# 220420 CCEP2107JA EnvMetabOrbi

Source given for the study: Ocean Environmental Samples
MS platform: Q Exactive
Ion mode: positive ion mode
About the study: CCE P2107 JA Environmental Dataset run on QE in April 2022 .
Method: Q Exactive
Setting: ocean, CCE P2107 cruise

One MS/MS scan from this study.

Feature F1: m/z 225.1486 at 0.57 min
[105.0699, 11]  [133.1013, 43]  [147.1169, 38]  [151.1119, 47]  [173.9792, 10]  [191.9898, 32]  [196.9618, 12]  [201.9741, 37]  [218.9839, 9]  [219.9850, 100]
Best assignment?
Likely formula C13H20O3 ([M+H]+, ion C13H21O3+). Some main peaks are unassigned, so the spectrum may be mixed.
